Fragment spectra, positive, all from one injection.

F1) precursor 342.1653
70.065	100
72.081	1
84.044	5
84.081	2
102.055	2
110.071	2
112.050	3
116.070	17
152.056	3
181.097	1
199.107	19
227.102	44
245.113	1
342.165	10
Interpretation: Likely Pro-Glu-Pro, O=C(O)CCC(NC(=O)C1CCCN1)C(=O)N1CCCC1C(=O)O or a close isomer (C15H23N3O6, [M+H]+). Likely class: Polypeptides. It comes off at 92 s.
Structure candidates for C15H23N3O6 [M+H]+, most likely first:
  Pro-Glu-Pro, O=C(O)CCC(NC(=O)C1CCCN1)C(=O)N1CCCC1C(=O)O (0.73)
  something else (0.27)
Peak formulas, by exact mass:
  342.165 C15H24N3O6+ precursor
  227.102 C10H15N2O4+ (loss of C5H9NO2)
  199.107 C9H15N2O3+ (loss of C6H9NO3)
  116.070 C5H10NO2+
  84.044 C4H6NO+
  70.065 C4H8N+

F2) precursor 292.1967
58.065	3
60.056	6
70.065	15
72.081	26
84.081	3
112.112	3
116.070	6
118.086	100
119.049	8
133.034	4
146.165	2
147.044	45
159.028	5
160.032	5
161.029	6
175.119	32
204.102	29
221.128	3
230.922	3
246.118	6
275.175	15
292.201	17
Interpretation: Small ions: 72.081 C4H10N+, 70.065 C4H8N+. Often a marker: 70.065 (proline immonium); isomers are possible. It comes off at 19 s.

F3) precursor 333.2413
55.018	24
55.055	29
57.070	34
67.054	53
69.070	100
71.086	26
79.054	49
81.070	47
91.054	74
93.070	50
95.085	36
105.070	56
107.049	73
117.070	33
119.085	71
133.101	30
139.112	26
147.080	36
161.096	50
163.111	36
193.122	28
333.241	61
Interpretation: Tentatively the lipid FA 20:5;O methyl ester (C21H32O3, [M+H]+). It comes off at 192 s.
Peak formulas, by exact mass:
  333.241 C21H33O3+ precursor
  193.122 C12H17O2+ (loss of C9H16O)
  163.111 C11H15O+ (loss of C10H18O2)
  161.096 C11H13O+ (loss of C10H20O2)
  147.080 C10H11O+ (loss of C11H22O2)
  139.112 C9H15O+ (loss of C12H18O2)
  133.101 C10H13+
  119.085 C9H11+
  117.070 C9H9+
  107.049 C7H7O+
  105.070 C8H9+
  95.085 C7H11+
  93.070 C7H9+
  91.054 C7H7+
  81.070 C6H9+
  79.054 C6H7+
  71.086 C5H11+
  69.070 C5H9+
  67.054 C5H7+
  57.070 C4H9+
  55.055 C4H7+
  55.018 C3H3O+

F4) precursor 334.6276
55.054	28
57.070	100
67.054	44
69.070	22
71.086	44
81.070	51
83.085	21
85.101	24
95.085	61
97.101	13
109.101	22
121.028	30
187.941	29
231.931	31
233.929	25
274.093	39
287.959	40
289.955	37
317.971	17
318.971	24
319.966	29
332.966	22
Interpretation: Small ions: 109.101 C8H13+, 97.101 C7H13+, 95.085 C7H11+, 85.101 C6H13+, 83.085 C6H11+, 81.070 C6H9+, 71.086 C5H11+, 69.070 C5H9+, 67.054 C5H7+, 57.070 C4H9+, 55.054 C4H7+. It comes off at 351 s.

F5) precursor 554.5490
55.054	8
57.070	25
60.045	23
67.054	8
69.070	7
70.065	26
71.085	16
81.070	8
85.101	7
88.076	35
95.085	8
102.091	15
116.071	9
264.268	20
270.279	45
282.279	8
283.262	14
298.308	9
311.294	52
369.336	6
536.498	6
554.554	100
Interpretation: Tentative formulas, best first: C35H72NO3+ 0.84. Top candidate: [M+H]+ of C35H71NO3. If C35H72NO3+: peaks explained: 369.336 C23H45O3+, 311.294 C20H39O2+, 283.262 C18H35O2+, 282.279 C18H36NO+, 270.279 C17H36NO+, 264.268 C18H34N+, 116.071 C5H10NO2+, 102.091 C5H12NO+, 95.085 C7H11+, 88.076 C4H10NO+, 85.101 C6H13+, 81.070 C6H9+, 71.085 C5H11+, 70.065 C4H8N+, 69.070 C5H9+, 67.054 C5H7+, 60.045 C2H6NO+, 57.070 C4H9+, 55.054 C4H7+. It comes off at 229 s.

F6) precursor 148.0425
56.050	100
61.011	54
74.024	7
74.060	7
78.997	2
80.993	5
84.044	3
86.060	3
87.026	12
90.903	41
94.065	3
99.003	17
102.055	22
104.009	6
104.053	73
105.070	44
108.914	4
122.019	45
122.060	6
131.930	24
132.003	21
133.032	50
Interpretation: Ion formula probably C5H10NO2S+. It comes off at 439 s.
Peak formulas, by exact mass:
  104.053 C4H10NS+ (loss of CO2)
  102.055 C4H8NO2+ (loss of CH2S)
  87.026 C4H7S+ (loss of CH3NO2)
  74.060 C3H8NO+ (loss of C2H2OS)
  74.024 C2H4NO2+ (loss of C3H6S)
  61.011 C2H5S+ (loss of C3H5NO2)
  56.050 C3H6N+ (loss of C2H4O2S)

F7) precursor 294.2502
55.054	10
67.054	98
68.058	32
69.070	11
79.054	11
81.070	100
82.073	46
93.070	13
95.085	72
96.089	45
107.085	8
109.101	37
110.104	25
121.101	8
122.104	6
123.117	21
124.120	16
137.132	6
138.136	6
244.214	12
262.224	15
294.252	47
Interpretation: Tentatively the lipid FA 18:3 methyl ester (C19H32O2, [M+H]+). The selected precursor is its M+1 isotope peak. It comes off at 205 s.

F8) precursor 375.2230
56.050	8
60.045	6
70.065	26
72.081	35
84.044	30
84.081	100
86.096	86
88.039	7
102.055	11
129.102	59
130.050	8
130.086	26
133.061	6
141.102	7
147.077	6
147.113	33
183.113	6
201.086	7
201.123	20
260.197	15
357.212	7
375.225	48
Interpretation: Tentatively Asp-Lys-Leu, CC(C)CC(NC(=O)C(CCCCN)NC(=O)C(N)CC(=O)O)C(=O)O or a related isomer (C16H30N4O6, [M+H]+). Likely class: Polypeptides. It comes off at 50 s.
Structure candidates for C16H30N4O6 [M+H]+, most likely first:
  Asp-Lys-Leu, CC(C)CC(NC(=O)C(CCCCN)NC(=O)C(N)CC(=O)O)C(=O)O (0.09)
  Asp-Lys-Ile, CCC(C)C(NC(=O)C(CCCCN)NC(=O)C(N)CC(=O)O)C(=O)O (0.05)
  something else (0.86)
Peak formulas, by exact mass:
  375.225 C16H31N4O6+ precursor
  357.212 C16H29N4O5+ (loss of H2O)
  260.197 C12H26N3O3+ (loss of C4H5NO3)
  201.123 C9H17N2O3+ (loss of C7H14N2O3)
  201.086 C8H13N2O4+ (loss of C8H18N2O2)
  183.113 C9H15N2O2+ (loss of C7H16N2O4)
  147.113 C6H15N2O2+
  147.077 C5H11N2O3+
  141.102 C7H13N2O+
  133.061 C4H9N2O3+
  130.086 C6H12NO2+
  130.050 C5H8NO3+
  129.102 C6H13N2O+
  102.055 C4H8NO2+
  88.039 C3H6NO2+
  86.096 C5H12N+
  84.081 C5H10N+
  84.044 C4H6NO+
  72.081 C4H10N+
  70.065 C4H8N+
  60.045 C2H6NO+
  56.050 C3H6N+

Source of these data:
Sample origin: Mus musculus
MS platform: Q Exactive
Sample: health: healthy; setting: jejunum; method: C8 reverse phase, positive mode, Q Exactive ddMS2; treatment: uninfected control; distance from anus: 35 cm; material: small intestine tissue; time: 12 days post infection
Data set: Mice GIMap Small-Intestine Positive
